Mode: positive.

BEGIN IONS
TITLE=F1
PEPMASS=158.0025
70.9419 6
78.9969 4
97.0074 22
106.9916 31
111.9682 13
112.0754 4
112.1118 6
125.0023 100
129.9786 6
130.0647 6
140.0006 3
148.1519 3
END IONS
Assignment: No confident formula. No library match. Eluted at 7.2 min.

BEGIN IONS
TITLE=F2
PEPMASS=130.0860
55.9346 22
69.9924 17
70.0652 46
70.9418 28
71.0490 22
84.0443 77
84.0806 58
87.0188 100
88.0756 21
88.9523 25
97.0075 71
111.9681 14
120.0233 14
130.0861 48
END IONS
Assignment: Losses from the precursor: C2H2O to 88.0756, CH2O2 to 84.0806, C2H6O to 84.0443, C2H4O2 to 70.0652. Ion C6H12NO2+, likely [M+H]+ of C6H11NO2; structure open. Eluted at 7.2 min.

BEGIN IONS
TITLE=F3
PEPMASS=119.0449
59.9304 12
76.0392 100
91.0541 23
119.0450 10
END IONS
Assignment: Losses from the precursor: HNCO to 76.0392. Likely Hydantoic acid, NC(=O)NCC(=O)O (C3H6N2O3, [M+H]+). Likely class: Carboxylic acids and derivatives. Eluted at 7.2 min.
Chance of each structure for C3H6N2O3 [M+H]+: Hydantoic acid, NC(=O)NCC(=O)O: 0.79 | none of these: 0.21

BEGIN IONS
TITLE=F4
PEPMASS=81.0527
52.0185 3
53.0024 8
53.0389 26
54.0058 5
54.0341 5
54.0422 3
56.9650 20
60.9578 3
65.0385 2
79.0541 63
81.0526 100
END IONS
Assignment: No confident formula. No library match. Eluted at 7.2 min.

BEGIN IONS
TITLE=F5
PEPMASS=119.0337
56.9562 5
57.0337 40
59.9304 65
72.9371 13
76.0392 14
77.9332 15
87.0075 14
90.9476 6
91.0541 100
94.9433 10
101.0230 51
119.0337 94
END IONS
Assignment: Losses from the precursor: H2O to 101.0230, CH4O to 87.0075. Composition C4H7O4+; not identified further. Eluted at 7.2 min.

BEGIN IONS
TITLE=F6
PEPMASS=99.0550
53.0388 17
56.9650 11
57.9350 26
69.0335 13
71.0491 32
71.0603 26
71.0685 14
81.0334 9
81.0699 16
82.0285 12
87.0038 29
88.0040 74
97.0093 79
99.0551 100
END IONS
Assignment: Losses from the precursor: NH3 to 82.0285, CO to 71.0603. Ion C4H7N2O+, likely [M+H]+ of C4H6N2O; structure open. Eluted at 7.2 min.

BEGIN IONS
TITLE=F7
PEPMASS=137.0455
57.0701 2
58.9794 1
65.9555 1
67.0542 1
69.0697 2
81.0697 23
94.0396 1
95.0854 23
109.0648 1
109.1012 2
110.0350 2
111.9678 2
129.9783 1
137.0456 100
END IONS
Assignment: Ion C5H5N4O+, likely [M+H]+ of C5H4N4O; structure open. Eluted at 7.2 min.

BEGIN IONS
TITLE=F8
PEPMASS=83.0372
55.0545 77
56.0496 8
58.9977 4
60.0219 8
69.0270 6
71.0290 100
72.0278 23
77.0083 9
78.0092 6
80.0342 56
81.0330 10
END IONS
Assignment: No confident formula. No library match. Eluted at 7.2 min.

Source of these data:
Organism or sample type: Homo sapiens
Preparation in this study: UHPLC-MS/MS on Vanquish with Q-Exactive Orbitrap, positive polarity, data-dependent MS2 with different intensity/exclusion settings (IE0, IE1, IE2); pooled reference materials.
Method: LC-MS/MS positive, data-dependent MS2 setting IE2
Material: plasma
Dataset: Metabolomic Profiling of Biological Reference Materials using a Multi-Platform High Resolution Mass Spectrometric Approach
